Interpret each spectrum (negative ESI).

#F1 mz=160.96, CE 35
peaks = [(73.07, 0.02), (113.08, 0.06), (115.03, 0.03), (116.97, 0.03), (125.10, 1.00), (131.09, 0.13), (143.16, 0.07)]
Best ion formula, uncertain: C6H3Cl2O-. Possibly formed in the source. RT 34.2 min.

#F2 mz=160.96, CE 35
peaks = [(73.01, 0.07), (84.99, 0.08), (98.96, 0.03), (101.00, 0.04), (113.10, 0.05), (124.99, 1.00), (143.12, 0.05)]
Best ion formula, uncertain: C6H3Cl2O-. Possibly formed in the source. RT 34.3 min.

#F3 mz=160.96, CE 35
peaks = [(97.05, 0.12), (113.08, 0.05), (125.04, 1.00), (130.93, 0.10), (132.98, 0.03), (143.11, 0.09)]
Composition C6H3Cl2O-; not identified further. Possibly formed in the source. RT 34.3 min.

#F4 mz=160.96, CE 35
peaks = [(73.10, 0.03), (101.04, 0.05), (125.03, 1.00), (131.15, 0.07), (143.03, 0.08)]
Composition C6H3Cl2O-; not identified further. Possibly formed in the source. RT 34.3 min.

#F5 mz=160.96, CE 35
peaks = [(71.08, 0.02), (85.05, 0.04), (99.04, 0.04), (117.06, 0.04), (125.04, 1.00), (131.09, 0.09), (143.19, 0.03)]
Best ion formula, uncertain: C6H3Cl2O-. Possibly formed in the source. RT 34.3 min.

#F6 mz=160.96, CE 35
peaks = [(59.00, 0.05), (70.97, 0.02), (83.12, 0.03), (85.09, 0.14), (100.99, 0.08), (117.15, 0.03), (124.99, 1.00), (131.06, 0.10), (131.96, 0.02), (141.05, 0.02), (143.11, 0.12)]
Best ion formula, uncertain: C6H3Cl2O-. Possibly formed in the source. RT 34.4 min.

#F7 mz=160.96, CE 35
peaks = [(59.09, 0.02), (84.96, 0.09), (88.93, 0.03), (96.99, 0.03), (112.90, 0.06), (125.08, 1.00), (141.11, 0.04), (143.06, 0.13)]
Best ion formula, uncertain: C6H3Cl2O-. Possibly formed in the source. RT 34.4 min.

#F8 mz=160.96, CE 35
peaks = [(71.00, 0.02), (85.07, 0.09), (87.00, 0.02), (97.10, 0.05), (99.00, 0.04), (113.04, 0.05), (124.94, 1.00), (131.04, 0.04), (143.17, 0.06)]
Best ion formula, uncertain: C6H3Cl2O-. Possibly formed in the source. RT 34.4 min.

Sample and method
Listed for the study as a whole: Jatropha curcas, blank sample
Instrument: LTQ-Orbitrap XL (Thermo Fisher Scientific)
Sample metadata: dev stage: stage 1 (female flower-buds); tissue: fruit; isolate: KDRI2022_SE15_JC0001
Project: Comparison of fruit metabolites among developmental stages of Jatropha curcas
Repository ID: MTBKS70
